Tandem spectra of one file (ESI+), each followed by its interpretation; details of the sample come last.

{"Title": "S1", "Z": "1+", "PrecursorMz": 617.4755, "mass": [57.0704, 67.0547, 69.0701, 81.0700, 83.0856, 89.0599, 95.0855, 107.0858, 109.1014, 123.1166, 133.0869, 227.2017, 335.2186, 337.2346, 338.1841, 338.2378, 339.2507, 340.2558, 617.4760], "intensity": [1, 1, 1, 2, 1, 2, 3, 1, 1, 1, 1, 1, 1, 31, 1, 3, 34, 2, 100], "label": ["", "", "", "C6H9+", "", "", "C7H11+", "", "", "", "", "", "", "C18H34NaO4+", "", "", "C18H36NaO4+", "", "C36H66NaO6+ (precursor)"]}
Best ion formula, uncertain: C36H66NaO6+. Estimated probability 0.68. It comes off at 8.7 min.

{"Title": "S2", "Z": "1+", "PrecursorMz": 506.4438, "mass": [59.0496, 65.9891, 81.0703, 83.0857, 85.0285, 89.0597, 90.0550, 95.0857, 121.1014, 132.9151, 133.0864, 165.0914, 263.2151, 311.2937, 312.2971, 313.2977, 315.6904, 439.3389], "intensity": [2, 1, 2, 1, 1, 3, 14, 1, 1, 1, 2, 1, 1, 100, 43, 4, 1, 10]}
Best ion formula, uncertain: C28H60NO6+. Some main peaks are unassigned, so the spectrum may be mixed. It comes off at 8.7 min.

{"Title": "S3", "Z": "1+", "PrecursorMz": 613.4288, "mass": [57.0704, 67.0546, 69.0701, 71.0859, 81.0700, 83.0856, 85.1013, 89.0598, 95.0856, 97.1013, 107.0857, 109.1008, 121.1012, 123.1166, 133.1010, 137.1327, 147.1166, 161.1333, 227.2012, 279.2313, 280.2348, 613.4316], "intensity": [7, 22, 25, 11, 48, 23, 12, 13, 43, 15, 13, 20, 15, 17, 11, 7, 11, 7, 7, 54, 12, 100], "label": ["C4H9+", "C5H7+", "C5H9+", "C5H11+", "C6H9+", "C6H11+", "C6H13+", "", "C7H11+", "C7H13+", "C8H11+", "C8H13+", "C9H13+", "C9H15+", "", "C10H17+", "C11H15+", "C12H17+", "C14H27O2+", "C18H31O2+", "", "C32H62NaO9+ (precursor)"]}
Tentatively CCCCCCCCCCCC(=O)OCCOCCOCCOCCOCCOCCOC(=O)CCCCCCC or a related isomer (C32H62O9, [M+Na]+). Another ion of the same compound would help confirm this. Estimated probability 0.52. It comes off at 8.8 min.

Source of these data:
Organism: Homo sapiens
Acquired on: Q Exactive
Study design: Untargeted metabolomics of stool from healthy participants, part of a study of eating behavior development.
Material: stool
Clinical group: healthy
Extract: ethanol-water (9:1)
Method: C18 RP-UHPLC, Q Exactive, positive mode
Title: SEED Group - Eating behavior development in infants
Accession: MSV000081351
